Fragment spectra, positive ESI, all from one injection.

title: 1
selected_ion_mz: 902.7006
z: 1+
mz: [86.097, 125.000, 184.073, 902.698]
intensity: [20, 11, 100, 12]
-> Ion C54H97NO7P+, likely [M+H]+ of C54H96NO7P; structure open. Estimated probability 0.85. Eluted at 16.0 min.
Peak formulas, by exact mass: 86.097 C5H12N+; 125.000 C2H6O4P+; 184.073 C5H15NO4P+; 902.698 C54H97NO7P+ precursor

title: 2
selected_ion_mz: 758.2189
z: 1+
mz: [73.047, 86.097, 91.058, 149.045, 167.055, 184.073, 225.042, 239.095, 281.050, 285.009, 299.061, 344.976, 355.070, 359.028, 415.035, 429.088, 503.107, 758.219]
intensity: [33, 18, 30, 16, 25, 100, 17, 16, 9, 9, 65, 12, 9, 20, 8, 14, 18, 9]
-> Likely siloxane background ion. Estimated probability 0.95. Eluted at 15.8 min.

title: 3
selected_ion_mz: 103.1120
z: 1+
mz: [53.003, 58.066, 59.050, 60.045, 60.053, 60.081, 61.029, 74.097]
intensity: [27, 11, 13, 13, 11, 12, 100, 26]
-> Fragments with one fitting formula: 74.097 C4H12N+, 60.081 C3H10N+, 59.050 C3H7O+. No formula scored well. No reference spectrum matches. Eluted at 15.8 min.

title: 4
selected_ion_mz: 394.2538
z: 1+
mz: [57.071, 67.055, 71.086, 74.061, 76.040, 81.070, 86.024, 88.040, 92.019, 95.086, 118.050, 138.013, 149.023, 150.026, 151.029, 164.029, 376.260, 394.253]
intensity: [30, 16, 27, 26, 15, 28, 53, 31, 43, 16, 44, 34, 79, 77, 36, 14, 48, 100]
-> Fragments with one fitting formula: 118.050 C4H8NO3+, 95.086 C7H11+, 88.040 C3H6NO2+, 86.024 C3H4NO2+, 81.070 C6H9+, 76.040 C2H6NO2+, 74.061 C3H8NO+, 71.086 C5H11+, 67.055 C5H7+, 57.071 C4H9+. No formula scored well. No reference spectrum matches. Eluted at 15.9 min.

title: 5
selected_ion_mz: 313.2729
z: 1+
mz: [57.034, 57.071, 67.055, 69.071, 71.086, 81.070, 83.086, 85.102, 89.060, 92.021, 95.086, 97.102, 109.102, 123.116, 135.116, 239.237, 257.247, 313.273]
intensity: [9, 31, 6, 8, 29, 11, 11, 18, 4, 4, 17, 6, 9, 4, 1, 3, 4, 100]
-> Likely the lipid MG 16:0 (C19H38O4, [M+H-H2O]+). Estimated probability 0.84. Eluted at 16.0 min.
Peak formulas, by exact mass: 57.034 C3H5O+; 57.071 C4H9+; 67.055 C5H7+; 69.071 C5H9+; 71.086 C5H11+; 81.070 C6H9+; 83.086 C6H11+; 85.102 C6H13+; 95.086 C7H11+; 97.102 C7H13+; 109.102 C8H13+; 123.116 C9H15+ (loss of C10H22O3); 135.116 C10H15+ (loss of C9H22O3); 239.237 C16H31O+ (loss of C3H6O2); 313.273 C19H37O3+ precursor

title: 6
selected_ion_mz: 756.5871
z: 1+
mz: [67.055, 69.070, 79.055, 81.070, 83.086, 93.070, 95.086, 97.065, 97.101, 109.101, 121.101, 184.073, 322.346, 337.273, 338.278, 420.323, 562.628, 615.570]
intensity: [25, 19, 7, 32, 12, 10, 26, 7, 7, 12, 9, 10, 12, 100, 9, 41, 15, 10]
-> The ion is C43H83NO7P+. Class: Glycerophospholipids. Estimated probability 0.99. Eluted at 15.9 min.
Peak formulas, by exact mass: 67.055 C5H7+; 69.070 C5H9+; 79.055 C6H7+; 81.070 C6H9+; 83.086 C6H11+; 93.070 C7H9+; 95.086 C7H11+; 97.065 C6H9O+; 97.101 C7H13+; 109.101 C8H13+; 121.101 C9H13+; 184.073 C9H12O4+•; 420.323 C26H44O4+•

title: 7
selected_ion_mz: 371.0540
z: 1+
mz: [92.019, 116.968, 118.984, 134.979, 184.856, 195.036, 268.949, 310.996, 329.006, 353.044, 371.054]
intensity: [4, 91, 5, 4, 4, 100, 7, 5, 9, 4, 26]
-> Likely metal adduct ion. Estimated probability 0.78. Eluted at 16.0 min.

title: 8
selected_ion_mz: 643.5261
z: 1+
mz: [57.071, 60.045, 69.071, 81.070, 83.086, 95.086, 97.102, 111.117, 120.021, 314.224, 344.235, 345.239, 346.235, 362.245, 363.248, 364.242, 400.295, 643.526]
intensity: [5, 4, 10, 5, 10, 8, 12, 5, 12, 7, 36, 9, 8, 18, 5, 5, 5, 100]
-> Tentative composition C39H72NaO5+. Estimated probability 0.59. Eluted at 16.0 min.
Peak formulas, by exact mass: 57.071 C4H9+; 69.071 C5H9+; 81.070 C6H9+; 83.086 C6H11+; 95.086 C7H11+; 97.102 C7H13+; 111.117 C8H15+; 120.021 C7H4O2+•; 314.224 C21H30O2+•; 400.295 C24H41NaO3+•; 643.526 C39H72NaO5+ precursor

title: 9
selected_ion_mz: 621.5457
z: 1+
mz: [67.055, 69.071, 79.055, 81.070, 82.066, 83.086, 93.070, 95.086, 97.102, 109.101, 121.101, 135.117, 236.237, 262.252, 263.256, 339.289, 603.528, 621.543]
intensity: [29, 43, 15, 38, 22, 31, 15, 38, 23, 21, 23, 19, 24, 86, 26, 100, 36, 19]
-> The ion is C39H73O5+. Class: Glycerolipids. Estimated probability 1.00. Eluted at 16.0 min.
Peak formulas, by exact mass: 67.055 C5H7+; 69.071 C5H9+; 79.055 C6H7+; 81.070 C6H9+; 83.086 C6H11+; 93.070 C7H9+; 95.086 C7H11+; 97.102 C7H13+; 109.101 C8H13+; 121.101 C9H13+; 135.117 C10H15+; 621.543 C39H73O5+ precursor

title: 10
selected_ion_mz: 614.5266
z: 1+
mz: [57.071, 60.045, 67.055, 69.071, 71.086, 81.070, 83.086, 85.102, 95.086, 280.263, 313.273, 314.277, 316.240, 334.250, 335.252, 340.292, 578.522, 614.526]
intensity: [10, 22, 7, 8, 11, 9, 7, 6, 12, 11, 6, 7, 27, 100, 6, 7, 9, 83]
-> Fragments with one fitting formula: 95.086 C7H11+, 85.102 C6H13+, 83.086 C6H11+, 81.070 C6H9+, 71.086 C5H11+, 69.071 C5H9+, 67.055 C5H7+. No formula scored well. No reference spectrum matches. Eluted at 16.0 min.

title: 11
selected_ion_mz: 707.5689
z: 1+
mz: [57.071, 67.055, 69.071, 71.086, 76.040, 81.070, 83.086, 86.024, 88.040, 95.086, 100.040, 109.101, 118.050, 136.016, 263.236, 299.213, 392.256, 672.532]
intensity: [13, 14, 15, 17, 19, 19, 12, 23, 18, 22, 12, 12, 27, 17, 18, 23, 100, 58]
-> Fragments with one fitting formula: 118.050 C4H8NO3+, 109.101 C8H13+, 100.040 C4H6NO2+, 95.086 C7H11+, 88.040 C3H6NO2+, 86.024 C3H4NO2+, 83.086 C6H11+, 81.070 C6H9+, 76.040 C2H6NO2+, 71.086 C5H11+, 69.071 C5H9+, 67.055 C5H7+. Candidate ion formulas, none certain: C40H75N4O6+ 0.13. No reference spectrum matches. Eluted at 16.0 min.

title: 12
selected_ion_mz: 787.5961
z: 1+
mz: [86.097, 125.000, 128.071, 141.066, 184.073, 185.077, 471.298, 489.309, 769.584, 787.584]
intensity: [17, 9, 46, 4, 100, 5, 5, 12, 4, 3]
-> Ion C43H84N2O8P+, likely [M+NH4]+ of C43H80NO8P; structure open. Estimated probability 0.80. Eluted at 15.7 min.
Peak formulas, by exact mass: 86.097 C5H12N+; 125.000 C2H6O4P+; 128.071 C6H10NO2+; 141.066 C6H9N2O2+; 184.073 C5H15NO4P+; 489.309 C24H46N2O6P+

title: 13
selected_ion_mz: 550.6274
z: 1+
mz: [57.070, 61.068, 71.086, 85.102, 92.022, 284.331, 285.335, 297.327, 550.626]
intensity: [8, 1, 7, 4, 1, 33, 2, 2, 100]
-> Fragments with one fitting formula: 85.102 C6H13+, 71.086 C5H11+, 57.070 C4H9+. No formula scored well. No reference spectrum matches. Eluted at 15.7 min.

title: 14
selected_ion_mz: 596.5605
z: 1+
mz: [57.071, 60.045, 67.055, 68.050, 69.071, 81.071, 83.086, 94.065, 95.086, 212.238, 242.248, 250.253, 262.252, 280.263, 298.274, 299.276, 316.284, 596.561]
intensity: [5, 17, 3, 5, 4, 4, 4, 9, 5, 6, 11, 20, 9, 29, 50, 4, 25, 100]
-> Tentative composition C37H74NO4+. Estimated probability 0.76. Eluted at 15.8 min.
Peak formulas, by exact mass: 57.071 C4H9+; 60.045 C2H6NO+; 67.055 C5H7+; 68.050 C4H6N+; 69.071 C5H9+; 81.071 C6H9+; 83.086 C6H11+; 94.065 C6H8N+; 95.086 C7H11+; 212.238 C14H30N+; 242.248 C15H32NO+; 250.253 C17H32N+; 298.274 C18H36NO2+; 596.561 C37H74NO4+ precursor

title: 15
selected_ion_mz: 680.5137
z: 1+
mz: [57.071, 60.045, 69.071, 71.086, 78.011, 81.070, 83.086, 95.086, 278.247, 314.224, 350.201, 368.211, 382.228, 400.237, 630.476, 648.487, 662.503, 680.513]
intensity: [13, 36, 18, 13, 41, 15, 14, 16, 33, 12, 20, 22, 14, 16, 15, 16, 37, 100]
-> Fragments with one fitting formula: 95.086 C7H11+, 83.086 C6H11+, 81.070 C6H9+, 71.086 C5H11+, 69.071 C5H9+. No formula scored well. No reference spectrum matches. Eluted at 16.0 min.

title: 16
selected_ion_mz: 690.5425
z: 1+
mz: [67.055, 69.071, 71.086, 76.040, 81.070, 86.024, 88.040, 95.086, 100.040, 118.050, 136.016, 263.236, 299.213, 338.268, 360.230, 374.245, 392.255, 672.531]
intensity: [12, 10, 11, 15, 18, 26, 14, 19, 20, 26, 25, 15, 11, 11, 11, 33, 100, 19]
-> Fragments with one fitting formula: 118.050 C4H8NO3+, 100.040 C4H6NO2+, 95.086 C7H11+, 88.040 C3H6NO2+, 86.024 C3H4NO2+, 81.070 C6H9+, 76.040 C2H6NO2+, 71.086 C5H11+, 69.071 C5H9+, 67.055 C5H7+. No formula scored well. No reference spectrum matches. Eluted at 15.8 min.

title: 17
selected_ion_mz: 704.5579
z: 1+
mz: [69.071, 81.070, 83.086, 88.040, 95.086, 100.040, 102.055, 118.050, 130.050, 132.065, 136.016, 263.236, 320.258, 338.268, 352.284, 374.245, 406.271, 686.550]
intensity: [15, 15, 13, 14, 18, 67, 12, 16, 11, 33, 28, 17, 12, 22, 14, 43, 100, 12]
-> Mass differences fit H2O to 686.550. Fragments with one fitting formula: 132.065 C5H10NO3+, 130.050 C5H8NO3+, 118.050 C4H8NO3+, 102.055 C4H8NO2+, 100.040 C4H6NO2+, 95.086 C7H11+, 88.040 C3H6NO2+, 83.086 C6H11+, 81.070 C6H9+, 69.071 C5H9+. No formula scored well. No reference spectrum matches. Eluted at 16.0 min.

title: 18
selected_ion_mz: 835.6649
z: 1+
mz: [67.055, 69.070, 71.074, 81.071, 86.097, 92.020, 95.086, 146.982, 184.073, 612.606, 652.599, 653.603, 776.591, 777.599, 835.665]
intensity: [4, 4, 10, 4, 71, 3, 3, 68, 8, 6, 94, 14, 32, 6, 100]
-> The ion is C47H93N2NaO6P+. Class: Sphingolipids. Estimated probability 1.00. Eluted at 16.0 min.
Peak formulas, by exact mass: 67.055 C5H7+; 81.071 C6H9+; 86.097 C5H12N+; 146.982 C2H5NaO4P+; 612.606 C40H79NNaO+; 835.665 C47H93N2NaO6P+ precursor

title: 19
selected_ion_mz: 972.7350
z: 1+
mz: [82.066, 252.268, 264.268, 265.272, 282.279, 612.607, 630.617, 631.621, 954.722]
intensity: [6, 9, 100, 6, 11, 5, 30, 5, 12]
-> The ion is C54H102NO13+. Eluted at 15.8 min.

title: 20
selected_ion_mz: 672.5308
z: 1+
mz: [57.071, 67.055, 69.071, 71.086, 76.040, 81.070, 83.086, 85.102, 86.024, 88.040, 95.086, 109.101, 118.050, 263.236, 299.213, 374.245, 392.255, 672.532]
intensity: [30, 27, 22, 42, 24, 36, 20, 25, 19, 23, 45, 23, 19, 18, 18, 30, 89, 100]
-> Fragments with one fitting formula: 118.050 C4H8NO3+, 109.101 C8H13+, 95.086 C7H11+, 88.040 C3H6NO2+, 86.024 C3H4NO2+, 85.102 C6H13+, 83.086 C6H11+, 81.070 C6H9+, 76.040 C2H6NO2+, 71.086 C5H11+, 69.071 C5H9+, 67.055 C5H7+. Candidate ion formulas, none certain: C40H70N3O5+ 0.48. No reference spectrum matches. Eluted at 16.0 min.

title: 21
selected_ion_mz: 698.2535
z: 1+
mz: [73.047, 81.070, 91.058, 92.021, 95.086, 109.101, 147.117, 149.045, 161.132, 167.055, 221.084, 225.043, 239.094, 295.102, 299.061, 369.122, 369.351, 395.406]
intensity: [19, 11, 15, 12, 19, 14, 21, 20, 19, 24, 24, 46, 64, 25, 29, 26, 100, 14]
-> Likely siloxane background ion. This scan alone may not settle the call. Estimated probability 0.93. Eluted at 16.0 min.

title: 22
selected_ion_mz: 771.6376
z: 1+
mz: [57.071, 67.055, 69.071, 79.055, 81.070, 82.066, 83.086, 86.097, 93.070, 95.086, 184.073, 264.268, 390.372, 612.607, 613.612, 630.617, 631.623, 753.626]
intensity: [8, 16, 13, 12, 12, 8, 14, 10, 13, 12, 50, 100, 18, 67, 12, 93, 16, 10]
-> The ion is C44H88N2O6P+. Eluted at 16.0 min.

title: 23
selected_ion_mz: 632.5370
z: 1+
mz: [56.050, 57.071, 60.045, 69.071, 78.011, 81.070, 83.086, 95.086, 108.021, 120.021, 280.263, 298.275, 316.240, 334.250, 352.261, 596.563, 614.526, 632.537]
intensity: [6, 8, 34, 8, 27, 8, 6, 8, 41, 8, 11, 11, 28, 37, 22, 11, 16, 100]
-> Mass differences fit HCl to 596.563. Fragments with one fitting formula: 95.086 C7H11+, 83.086 C6H11+, 81.070 C6H9+, 69.071 C5H9+. No formula scored well. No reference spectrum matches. Eluted at 15.8 min.

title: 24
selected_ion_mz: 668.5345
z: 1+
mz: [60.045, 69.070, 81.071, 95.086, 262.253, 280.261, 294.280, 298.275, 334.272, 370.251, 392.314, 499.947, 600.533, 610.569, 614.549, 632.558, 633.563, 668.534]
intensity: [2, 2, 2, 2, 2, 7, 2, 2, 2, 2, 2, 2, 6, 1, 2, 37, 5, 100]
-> Likely inorganic or metal-containing ion. This scan alone may not settle the call. Estimated probability 0.78. Eluted at 15.7 min.

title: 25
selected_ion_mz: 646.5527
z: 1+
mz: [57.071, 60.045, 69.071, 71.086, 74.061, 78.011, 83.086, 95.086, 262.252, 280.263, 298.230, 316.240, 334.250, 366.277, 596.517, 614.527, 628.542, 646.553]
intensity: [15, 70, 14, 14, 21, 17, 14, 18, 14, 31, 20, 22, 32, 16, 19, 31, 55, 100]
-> Fragments with one fitting formula: 95.086 C7H11+, 83.086 C6H11+, 74.061 C3H8NO+, 71.086 C5H11+, 69.071 C5H9+. No formula scored well. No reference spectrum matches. Eluted at 15.8 min.

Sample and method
Organism or sample type: Homo sapiens
Acquired on: Q-Exactive MS
Study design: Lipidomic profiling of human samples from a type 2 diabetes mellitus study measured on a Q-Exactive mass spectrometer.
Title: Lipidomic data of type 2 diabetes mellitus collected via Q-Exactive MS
